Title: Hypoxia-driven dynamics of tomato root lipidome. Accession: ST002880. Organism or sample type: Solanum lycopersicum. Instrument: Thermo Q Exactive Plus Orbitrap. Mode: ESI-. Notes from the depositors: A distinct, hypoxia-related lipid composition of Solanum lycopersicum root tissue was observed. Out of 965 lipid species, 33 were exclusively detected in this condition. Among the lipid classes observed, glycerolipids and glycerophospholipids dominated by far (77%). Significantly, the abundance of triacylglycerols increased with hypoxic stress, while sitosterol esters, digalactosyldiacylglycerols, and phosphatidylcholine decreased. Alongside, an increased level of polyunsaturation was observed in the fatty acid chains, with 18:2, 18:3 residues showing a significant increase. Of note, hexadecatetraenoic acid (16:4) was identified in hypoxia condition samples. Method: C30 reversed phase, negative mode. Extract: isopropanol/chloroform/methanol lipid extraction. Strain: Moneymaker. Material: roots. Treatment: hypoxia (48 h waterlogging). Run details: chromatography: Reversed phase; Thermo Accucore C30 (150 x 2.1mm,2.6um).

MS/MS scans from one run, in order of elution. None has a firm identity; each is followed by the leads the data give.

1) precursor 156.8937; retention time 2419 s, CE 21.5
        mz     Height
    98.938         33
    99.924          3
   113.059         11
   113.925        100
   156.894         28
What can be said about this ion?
Reads as inorganic or metal-containing ion. The spectrum may be mixed.

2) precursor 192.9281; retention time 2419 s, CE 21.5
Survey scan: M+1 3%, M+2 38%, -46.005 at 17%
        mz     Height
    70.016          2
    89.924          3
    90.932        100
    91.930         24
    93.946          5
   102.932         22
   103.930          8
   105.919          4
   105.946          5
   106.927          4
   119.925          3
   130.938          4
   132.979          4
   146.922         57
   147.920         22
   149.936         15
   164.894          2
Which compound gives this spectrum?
Reads as inorganic or metal-containing ion.

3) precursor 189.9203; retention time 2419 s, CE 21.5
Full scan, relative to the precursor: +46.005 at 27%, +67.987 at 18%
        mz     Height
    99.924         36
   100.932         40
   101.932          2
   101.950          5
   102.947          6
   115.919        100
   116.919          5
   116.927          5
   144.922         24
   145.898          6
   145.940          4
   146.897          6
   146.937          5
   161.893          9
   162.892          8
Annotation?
Reads as inorganic or metal-containing ion.

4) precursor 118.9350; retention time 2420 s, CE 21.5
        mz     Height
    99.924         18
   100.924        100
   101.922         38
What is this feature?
Reads as inorganic or metal-containing ion. A better scan would help confirm this. The spectrum may be mixed.

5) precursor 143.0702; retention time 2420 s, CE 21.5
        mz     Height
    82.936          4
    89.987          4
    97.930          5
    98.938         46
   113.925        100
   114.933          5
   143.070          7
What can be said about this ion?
Reads as inorganic or metal-containing ion. The spectrum may be mixed.

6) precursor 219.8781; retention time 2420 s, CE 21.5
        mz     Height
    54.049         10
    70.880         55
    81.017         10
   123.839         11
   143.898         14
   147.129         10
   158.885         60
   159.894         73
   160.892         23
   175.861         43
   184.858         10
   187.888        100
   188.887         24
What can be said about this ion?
Reads as inorganic or metal-containing ion.

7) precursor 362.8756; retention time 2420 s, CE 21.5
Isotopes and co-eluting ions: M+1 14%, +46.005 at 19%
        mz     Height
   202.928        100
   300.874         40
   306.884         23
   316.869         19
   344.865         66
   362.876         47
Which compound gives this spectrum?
Reads as inorganic or metal-containing ion.

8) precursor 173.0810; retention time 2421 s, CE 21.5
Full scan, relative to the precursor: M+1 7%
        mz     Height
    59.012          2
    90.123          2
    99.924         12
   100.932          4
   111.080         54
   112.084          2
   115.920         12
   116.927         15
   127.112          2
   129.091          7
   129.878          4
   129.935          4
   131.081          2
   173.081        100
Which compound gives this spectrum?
Reads as inorganic or metal-containing ion. A better scan would help confirm this.

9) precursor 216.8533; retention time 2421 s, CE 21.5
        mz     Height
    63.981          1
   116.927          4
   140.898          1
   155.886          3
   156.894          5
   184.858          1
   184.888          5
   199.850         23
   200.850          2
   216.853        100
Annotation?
Reads as inorganic or metal-containing ion.

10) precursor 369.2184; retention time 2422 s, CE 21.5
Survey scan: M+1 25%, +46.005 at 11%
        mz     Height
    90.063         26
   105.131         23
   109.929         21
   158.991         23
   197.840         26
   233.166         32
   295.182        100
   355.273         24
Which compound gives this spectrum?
Ion formula probably C22H29N2O3-. A better scan would help confirm this. Much of the strong signal is not assigned to this ion.

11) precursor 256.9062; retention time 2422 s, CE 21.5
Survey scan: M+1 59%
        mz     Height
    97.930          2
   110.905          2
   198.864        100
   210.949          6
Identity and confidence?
Reads as inorganic or metal-containing ion. A better scan would help confirm this.

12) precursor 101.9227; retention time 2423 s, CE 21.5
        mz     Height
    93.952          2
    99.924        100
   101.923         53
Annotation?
Reads as inorganic or metal-containing ion. A better scan would help confirm this. The spectrum may be mixed.

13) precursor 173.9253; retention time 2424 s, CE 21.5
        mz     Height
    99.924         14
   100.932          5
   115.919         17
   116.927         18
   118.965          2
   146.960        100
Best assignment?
Reads as inorganic or metal-containing ion.

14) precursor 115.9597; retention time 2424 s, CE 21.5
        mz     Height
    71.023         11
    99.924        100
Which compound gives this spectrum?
Reads as inorganic or metal-containing ion. A better scan would help confirm this. The spectrum may be mixed.

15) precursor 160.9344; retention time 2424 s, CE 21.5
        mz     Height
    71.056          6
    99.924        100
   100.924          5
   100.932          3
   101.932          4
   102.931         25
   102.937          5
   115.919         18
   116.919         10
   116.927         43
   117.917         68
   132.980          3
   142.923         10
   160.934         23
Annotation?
Reads as inorganic or metal-containing ion. The spectrum may be mixed.
